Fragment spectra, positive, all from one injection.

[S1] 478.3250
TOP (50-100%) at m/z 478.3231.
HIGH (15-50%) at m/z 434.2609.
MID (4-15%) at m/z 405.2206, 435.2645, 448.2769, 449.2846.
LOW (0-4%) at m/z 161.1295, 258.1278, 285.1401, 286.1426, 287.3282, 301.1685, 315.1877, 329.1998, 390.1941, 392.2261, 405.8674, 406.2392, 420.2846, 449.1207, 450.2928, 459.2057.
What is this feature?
[M+H]+ of C33H39N3; best candidate, uncertain: CCN=C1C=CC(=C(c2ccc(N(CC)CC)cc2)c2ccc(N(CC)CC)cc2)c2ccccc21. Estimated probability 0.50. Retention time: 4.1 min.
Chance of each structure: 0.50 CCN=C1C=CC(=C(c2ccc(N(CC)CC)cc2)c2ccc(N(CC)CC)cc2)c2ccccc21 as [M+H]+; 0.08 cascade blue, CCNc1cc(C(=C2C=CC(=[N+](CC)CC)C=C2)c2ccc(N(CC)CC)cc2)cc2ccccc12 as [M]+; 0.06 CCN=C1C=C(c2ccc(N(CC)CC)cc2)C(=Cc2ccc(N(CC)CC)cc2)c2ccccc21 as [M+H]+; 0.36 other
Assigned peaks: 478.3231 C33H40N3+ (precursor); 450.2928 C31H36N3+ (loss of C2H4); 448.2769 C31H34N3+ (loss of C2H6); 434.2609 C30H32N3+ (loss of C3H8); 329.1998 C23H25N2+; 301.1685 C21H21N2+; 285.1401 C20H17N2+

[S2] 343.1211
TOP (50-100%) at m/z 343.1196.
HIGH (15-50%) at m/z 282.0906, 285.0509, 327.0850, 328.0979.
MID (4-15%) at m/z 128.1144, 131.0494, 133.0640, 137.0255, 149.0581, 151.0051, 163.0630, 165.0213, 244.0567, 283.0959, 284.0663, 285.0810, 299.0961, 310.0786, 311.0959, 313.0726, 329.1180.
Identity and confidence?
Ion formula C19H19O6+; adduct and structure open. This scan alone may not settle the call. Retention time: 4.4 min.

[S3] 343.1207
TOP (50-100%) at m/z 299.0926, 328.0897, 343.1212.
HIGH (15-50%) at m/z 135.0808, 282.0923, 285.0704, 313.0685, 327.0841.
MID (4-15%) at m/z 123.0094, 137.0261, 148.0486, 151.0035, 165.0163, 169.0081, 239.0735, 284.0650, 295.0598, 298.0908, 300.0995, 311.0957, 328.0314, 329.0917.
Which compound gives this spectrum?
Likely formula C19H18O6 ([M+H]+, ion C19H19O6+). Retention time: 4.9 min.

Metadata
Instrument: Maxis II HD Bruker q-TOF
Sample metadata: material: 3-(2-hydroxy-4-methoxy-6-methylphenoxy)-5-methylbenzene-1,2-diol; run type: standard
Data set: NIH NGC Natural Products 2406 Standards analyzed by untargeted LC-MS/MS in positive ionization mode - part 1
Tags: Natural Products, NIH, Standards, Spectral libraries, Pure compounds
